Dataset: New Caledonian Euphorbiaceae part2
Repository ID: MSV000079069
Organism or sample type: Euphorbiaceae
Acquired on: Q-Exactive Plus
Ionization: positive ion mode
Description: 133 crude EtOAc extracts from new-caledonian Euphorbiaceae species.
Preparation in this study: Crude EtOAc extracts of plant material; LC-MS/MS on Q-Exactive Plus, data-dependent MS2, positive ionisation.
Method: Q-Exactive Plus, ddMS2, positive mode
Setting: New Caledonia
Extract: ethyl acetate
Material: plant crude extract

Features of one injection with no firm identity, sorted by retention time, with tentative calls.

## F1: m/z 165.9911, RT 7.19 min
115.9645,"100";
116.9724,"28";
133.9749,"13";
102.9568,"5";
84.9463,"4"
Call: Reads as inorganic or metal-containing ion. Confidence 0.80.

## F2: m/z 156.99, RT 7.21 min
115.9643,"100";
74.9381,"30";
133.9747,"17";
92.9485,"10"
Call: Reads as inorganic or metal-containing ion. Confidence 0.80.

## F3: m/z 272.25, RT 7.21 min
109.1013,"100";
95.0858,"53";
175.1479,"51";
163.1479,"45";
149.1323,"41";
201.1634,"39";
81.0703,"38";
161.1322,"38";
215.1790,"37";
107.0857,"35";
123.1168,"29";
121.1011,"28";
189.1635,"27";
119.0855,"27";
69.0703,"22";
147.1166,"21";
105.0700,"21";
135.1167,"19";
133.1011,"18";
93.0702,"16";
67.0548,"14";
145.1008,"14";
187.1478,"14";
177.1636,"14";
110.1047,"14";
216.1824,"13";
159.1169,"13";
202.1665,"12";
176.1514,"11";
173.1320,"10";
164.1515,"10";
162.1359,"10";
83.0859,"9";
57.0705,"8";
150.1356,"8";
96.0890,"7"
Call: Low-mass fragments fit 69.0703 C5H9+, 67.0548 C5H7+, 57.0705 C4H9+.

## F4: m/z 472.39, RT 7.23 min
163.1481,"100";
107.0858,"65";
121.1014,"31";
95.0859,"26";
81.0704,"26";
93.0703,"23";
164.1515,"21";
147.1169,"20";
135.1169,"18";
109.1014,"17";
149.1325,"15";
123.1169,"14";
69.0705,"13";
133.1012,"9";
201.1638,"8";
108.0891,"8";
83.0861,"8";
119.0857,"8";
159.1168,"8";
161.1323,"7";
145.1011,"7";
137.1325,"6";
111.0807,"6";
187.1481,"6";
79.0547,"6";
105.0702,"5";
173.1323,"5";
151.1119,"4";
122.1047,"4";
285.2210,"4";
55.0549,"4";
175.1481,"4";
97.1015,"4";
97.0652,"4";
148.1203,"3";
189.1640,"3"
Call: Low-mass fragments fit 163.1481 C12H19+, 161.1323 C12H17+, 159.1168 C12H15+, 149.1325 C11H17+, 147.1169 C11H15+, 145.1011 C11H13+, 137.1325 C10H17+, 123.1169 C9H15+, 119.0857 C9H11+, 111.0807 C7H11O+, 109.1014 C8H13+, 107.0858 C8H11+, 105.0702 C8H9+, 95.0859 C7H11+, 93.0703 C7H9+, 83.0861 C6H11+, 81.0704 C6H9+, 79.0547 C6H7+, 69.0705 C5H9+.

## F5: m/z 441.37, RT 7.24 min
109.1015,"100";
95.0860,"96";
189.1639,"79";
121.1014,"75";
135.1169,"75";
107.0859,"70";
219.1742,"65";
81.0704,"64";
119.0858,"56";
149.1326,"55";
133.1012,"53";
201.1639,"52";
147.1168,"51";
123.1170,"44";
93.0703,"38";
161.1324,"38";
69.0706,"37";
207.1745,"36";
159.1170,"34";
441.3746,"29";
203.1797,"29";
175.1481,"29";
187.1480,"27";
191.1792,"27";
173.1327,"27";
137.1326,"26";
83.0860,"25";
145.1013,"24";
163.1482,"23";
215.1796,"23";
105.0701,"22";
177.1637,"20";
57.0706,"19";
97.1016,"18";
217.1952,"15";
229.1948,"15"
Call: Low-mass fragments fit 173.1327 C13H17+, 163.1482 C12H19+, 161.1324 C12H17+, 159.1170 C12H15+, 149.1326 C11H17+, 147.1168 C11H15+, 145.1013 C11H13+, 137.1326 C10H17+, 123.1170 C9H15+, 119.0858 C9H11+, 109.1015 C8H13+, 107.0859 C8H11+, 105.0701 C8H9+, 97.1016 C7H13+, 95.0860 C7H11+, 93.0703 C7H9+, 83.0860 C6H11+, 81.0704 C6H9+, 69.0706 C5H9+, 57.0706 C4H9+.

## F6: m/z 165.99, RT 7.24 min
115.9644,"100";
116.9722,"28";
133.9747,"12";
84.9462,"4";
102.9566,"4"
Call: Reads as inorganic or metal-containing ion. Confidence 0.80.

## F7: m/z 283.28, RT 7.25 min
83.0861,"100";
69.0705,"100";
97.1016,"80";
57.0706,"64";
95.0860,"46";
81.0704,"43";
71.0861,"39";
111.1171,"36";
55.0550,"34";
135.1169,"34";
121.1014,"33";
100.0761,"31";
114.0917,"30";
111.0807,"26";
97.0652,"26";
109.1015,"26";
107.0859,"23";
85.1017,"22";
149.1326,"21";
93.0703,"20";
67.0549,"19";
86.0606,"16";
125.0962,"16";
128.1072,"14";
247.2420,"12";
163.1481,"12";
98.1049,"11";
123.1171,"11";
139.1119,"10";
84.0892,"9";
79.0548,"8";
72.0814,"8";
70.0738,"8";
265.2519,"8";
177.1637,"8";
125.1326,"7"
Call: Low-mass fragments fit 83.0861 C6H11+, 81.0704 C6H9+, 79.0548 C6H7+, 72.0814 C4H10N+, 71.0861 C5H11+, 69.0705 C5H9+, 67.0549 C5H7+.

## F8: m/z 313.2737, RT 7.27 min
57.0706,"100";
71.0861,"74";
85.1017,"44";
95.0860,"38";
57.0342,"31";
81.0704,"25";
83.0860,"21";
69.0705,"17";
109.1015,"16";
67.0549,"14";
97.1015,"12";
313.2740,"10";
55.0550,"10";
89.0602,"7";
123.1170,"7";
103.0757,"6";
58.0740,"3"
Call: Low-mass fragments fit 123.1170 C9H15+, 109.1015 C8H13+, 103.0757 C5H11O2+, 97.1015 C7H13+, 95.0860 C7H11+, 89.0602 C4H9O2+, 85.1017 C6H13+, 83.0860 C6H11+, 81.0704 C6H9+, 71.0861 C5H11+, 69.0705 C5H9+, 67.0549 C5H7+.

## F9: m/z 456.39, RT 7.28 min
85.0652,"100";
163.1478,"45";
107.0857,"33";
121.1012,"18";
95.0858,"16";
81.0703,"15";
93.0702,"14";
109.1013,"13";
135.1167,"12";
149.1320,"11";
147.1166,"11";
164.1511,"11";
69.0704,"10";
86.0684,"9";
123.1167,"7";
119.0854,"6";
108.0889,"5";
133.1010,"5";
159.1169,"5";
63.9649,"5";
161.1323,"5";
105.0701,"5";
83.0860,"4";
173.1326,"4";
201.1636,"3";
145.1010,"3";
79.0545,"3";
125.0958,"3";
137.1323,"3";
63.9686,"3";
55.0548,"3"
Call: Ion formula probably C31H51O2+. What was isolated is the M+1 isotope of that ion. Confidence 0.66.

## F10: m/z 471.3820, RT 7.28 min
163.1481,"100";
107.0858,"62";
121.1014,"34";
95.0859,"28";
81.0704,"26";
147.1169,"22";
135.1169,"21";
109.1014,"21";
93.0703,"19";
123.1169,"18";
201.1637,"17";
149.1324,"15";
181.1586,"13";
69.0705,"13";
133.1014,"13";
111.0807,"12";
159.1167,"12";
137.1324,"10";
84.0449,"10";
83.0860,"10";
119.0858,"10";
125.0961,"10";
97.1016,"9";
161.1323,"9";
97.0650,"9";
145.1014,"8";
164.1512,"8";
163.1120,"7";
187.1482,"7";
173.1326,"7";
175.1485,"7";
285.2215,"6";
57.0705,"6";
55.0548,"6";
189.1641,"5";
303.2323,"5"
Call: Low-mass fragments fit 173.1326 C13H17+, 163.1481 C12H19+, 163.1120 C11H15O+, 161.1323 C12H17+, 159.1167 C12H15+, 149.1324 C11H17+, 147.1169 C11H15+, 145.1014 C11H13+, 137.1324 C10H17+, 125.0961 C8H13O+, 123.1169 C9H15+, 119.0858 C9H11+, 111.0807 C7H11O+, 109.1014 C8H13+, 107.0858 C8H11+, 97.1016 C7H13+, 97.0650 C6H9O+, 95.0859 C7H11+, 93.0703 C7H9+, 84.0449 C4H6NO+, 83.0860 C6H11+, 81.0704 C6H9+, 69.0705 C5H9+, 57.0705 C4H9+, 55.0548 C4H7+.

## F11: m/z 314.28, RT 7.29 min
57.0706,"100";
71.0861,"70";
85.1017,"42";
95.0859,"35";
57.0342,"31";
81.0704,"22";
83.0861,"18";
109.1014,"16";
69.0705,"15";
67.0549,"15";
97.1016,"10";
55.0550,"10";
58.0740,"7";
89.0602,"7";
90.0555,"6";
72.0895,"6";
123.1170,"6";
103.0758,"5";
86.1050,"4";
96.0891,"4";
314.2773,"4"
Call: Low-mass fragments fit 123.1170 C9H15+, 109.1014 C8H13+, 97.1016 C7H13+, 95.0859 C7H11+, 90.0555 C3H8NO2+, 89.0602 C4H9O2+, 85.1017 C6H13+, 83.0861 C6H11+, 81.0704 C6H9+, 71.0861 C5H11+, 69.0705 C5H9+, 67.0549 C5H7+.

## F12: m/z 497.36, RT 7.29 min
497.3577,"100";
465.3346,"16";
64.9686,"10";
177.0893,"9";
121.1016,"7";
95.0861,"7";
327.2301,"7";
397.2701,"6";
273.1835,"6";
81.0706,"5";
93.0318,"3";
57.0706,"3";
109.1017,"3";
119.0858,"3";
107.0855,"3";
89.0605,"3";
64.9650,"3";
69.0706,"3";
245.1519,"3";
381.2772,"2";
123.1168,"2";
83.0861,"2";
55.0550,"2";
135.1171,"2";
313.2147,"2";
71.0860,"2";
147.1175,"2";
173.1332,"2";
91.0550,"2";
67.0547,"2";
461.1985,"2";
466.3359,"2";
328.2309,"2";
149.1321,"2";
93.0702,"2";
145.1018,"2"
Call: Low-mass fragments fit 173.1332 C13H17+, 147.1175 C11H15+, 145.1018 C11H13+, 123.1168 C9H15+, 119.0858 C9H11+, 109.1017 C8H13+, 107.0855 C8H11+, 95.0861 C7H11+, 93.0702 C7H9+, 91.0550 C7H7+, 83.0861 C6H11+, 81.0706 C6H9+, 71.0860 C5H11+, 67.0547 C5H7+.

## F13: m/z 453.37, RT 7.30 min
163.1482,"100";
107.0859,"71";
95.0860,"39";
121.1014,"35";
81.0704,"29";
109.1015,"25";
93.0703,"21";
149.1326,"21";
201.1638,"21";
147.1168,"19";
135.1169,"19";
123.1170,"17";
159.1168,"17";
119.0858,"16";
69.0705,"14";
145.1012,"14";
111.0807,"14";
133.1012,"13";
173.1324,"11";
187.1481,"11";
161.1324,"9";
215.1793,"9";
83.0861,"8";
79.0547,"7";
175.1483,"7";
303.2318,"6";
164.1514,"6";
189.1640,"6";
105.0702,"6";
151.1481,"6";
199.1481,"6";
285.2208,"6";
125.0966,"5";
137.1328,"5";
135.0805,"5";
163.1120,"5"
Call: Low-mass fragments fit 173.1324 C13H17+, 163.1482 C12H19+, 161.1324 C12H17+, 159.1168 C12H15+, 151.1481 C11H19+, 149.1326 C11H17+, 147.1168 C11H15+, 145.1012 C11H13+, 137.1328 C10H17+, 125.0966 C8H13O+, 123.1170 C9H15+, 119.0858 C9H11+, 111.0807 C7H11O+, 109.1015 C8H13+, 107.0859 C8H11+, 105.0702 C8H9+, 95.0860 C7H11+, 93.0703 C7H9+, 83.0861 C6H11+, 81.0704 C6H9+, 79.0547 C6H7+, 69.0705 C5H9+.

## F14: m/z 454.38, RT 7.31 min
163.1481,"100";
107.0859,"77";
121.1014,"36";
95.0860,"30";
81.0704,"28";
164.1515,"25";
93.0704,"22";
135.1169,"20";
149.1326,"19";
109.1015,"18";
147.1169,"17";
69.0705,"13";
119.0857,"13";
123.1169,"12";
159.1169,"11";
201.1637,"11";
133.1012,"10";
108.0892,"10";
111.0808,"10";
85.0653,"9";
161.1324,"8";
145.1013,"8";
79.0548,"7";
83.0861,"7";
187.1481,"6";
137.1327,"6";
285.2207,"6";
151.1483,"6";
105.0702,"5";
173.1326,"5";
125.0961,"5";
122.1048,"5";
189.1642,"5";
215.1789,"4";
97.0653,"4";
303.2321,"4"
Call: Low-mass fragments fit 173.1326 C13H17+, 163.1481 C12H19+, 161.1324 C12H17+, 159.1169 C12H15+, 151.1483 C11H19+, 149.1326 C11H17+, 147.1169 C11H15+, 145.1013 C11H13+, 137.1327 C10H17+, 123.1169 C9H15+, 119.0857 C9H11+, 111.0808 C7H11O+, 109.1015 C8H13+, 107.0859 C8H11+, 105.0702 C8H9+, 95.0860 C7H11+, 93.0704 C7H9+, 85.0653 C5H9O+, 83.0861 C6H11+, 81.0704 C6H9+, 79.0548 C6H7+, 69.0705 C5H9+.

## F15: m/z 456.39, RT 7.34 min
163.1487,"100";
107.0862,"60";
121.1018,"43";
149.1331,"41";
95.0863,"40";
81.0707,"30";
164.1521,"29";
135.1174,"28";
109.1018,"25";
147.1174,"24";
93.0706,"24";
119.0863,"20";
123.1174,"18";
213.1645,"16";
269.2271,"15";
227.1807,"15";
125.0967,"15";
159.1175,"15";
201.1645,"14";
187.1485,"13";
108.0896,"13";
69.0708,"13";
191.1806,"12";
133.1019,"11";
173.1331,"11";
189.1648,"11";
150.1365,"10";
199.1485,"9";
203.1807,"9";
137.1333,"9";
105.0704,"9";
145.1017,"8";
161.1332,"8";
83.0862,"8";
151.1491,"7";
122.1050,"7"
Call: Low-mass fragments fit 173.1331 C13H17+, 163.1487 C12H19+, 161.1332 C12H17+, 159.1175 C12H15+, 149.1331 C11H17+, 147.1174 C11H15+, 145.1017 C11H13+, 137.1333 C10H17+, 125.0967 C8H13O+, 123.1174 C9H15+, 119.0863 C9H11+, 109.1018 C8H13+, 107.0862 C8H11+, 105.0704 C8H9+, 95.0863 C7H11+, 93.0706 C7H9+, 83.0862 C6H11+.

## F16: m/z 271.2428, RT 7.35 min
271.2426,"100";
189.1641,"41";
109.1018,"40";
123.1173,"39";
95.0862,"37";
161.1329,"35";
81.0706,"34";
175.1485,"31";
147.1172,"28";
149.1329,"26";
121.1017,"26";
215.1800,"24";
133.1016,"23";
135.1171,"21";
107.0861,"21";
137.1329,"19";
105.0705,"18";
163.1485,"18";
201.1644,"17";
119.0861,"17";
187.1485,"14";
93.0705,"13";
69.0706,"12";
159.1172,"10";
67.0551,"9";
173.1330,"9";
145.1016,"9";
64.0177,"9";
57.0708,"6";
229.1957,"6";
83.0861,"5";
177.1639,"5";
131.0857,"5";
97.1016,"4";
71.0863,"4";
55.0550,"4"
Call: Low-mass fragments fit 173.1330 C13H17+, 163.1485 C12H19+, 161.1329 C12H17+, 159.1172 C12H15+, 149.1329 C11H17+, 147.1172 C11H15+, 145.1016 C11H13+, 137.1329 C10H17+, 131.0857 C10H11+, 123.1173 C9H15+, 119.0861 C9H11+, 109.1018 C8H13+, 107.0861 C8H11+, 105.0705 C8H9+, 97.1016 C7H13+, 95.0862 C7H11+, 93.0705 C7H9+, 83.0861 C6H11+, 81.0706 C6H9+, 64.0177 C4H2N+.
